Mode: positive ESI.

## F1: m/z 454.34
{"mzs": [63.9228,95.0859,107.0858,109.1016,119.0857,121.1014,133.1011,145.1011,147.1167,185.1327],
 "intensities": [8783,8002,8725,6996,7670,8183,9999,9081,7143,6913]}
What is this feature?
C30H45O3+; most likely C30H46O4 as [M+H-H2O]+. No structure assigned. What was isolated is the M+1 isotope of that ion. Estimated probability 0.71. tR 214 s.

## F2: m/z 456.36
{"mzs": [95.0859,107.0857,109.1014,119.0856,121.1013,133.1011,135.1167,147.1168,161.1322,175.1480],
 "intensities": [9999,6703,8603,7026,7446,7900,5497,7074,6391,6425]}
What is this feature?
Low-mass fragments fit 119.0856 C9H11+, 109.1014 C8H13+, 107.0857 C8H11+, 95.0859 C7H11+. Formula: undetermined. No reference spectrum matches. tR 218 s.

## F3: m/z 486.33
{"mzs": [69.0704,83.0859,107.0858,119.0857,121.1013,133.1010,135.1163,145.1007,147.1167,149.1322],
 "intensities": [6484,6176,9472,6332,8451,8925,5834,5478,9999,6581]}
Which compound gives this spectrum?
The ion is C30H45O5+. What was isolated is the M+1 isotope of that ion. Estimated probability 0.96. tR 213 s.

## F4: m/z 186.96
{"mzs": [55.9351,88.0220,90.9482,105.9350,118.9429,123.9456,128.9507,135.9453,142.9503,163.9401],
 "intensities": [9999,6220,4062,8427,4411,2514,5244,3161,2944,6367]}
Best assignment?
Reads as inorganic or metal-containing ion. Estimated probability 0.80. tR 215 s.

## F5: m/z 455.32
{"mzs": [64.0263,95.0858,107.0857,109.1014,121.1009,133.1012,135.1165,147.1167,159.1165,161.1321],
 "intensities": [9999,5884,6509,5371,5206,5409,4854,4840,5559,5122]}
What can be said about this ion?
Low-mass fragments fit 109.1014 C8H13+, 107.0857 C8H11+, 95.0858 C7H11+. Formula: undetermined. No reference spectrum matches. tR 212 s.

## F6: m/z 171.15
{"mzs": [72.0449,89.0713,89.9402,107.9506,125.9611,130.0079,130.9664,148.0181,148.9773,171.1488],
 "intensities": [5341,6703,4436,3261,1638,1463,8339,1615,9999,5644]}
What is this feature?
Low-mass fragments fit 89.0713 C3H9N2O+, 72.0449 C3H6NO+. Formula: undetermined. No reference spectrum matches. tR 216 s.

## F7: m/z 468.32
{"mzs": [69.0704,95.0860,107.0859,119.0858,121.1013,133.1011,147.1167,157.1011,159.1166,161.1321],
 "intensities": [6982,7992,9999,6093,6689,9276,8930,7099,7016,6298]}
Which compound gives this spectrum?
Low-mass fragments fit 157.1011 C12H13+, 119.0858 C9H11+, 107.0859 C8H11+, 95.0860 C7H11+, 69.0704 C5H9+. Formula: undetermined. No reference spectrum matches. tR 214 s.

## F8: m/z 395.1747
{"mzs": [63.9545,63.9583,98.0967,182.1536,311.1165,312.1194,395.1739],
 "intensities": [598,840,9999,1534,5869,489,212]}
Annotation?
Low-mass fragments fit 98.0967 C6H12N+. Formula: undetermined. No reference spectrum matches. tR 213 s.

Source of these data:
Sample origin: Euphorbiaceae
MS platform: Q-Exactive Plus
Preparation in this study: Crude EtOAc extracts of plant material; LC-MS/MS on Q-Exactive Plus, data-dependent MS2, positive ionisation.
Sample metadata: setting: New Caledonia; extract: ethyl acetate; method: Q-Exactive Plus, ddMS2, positive mode; material: plant crude extract
Dataset: New Caledonian Euphorbiaceae part2
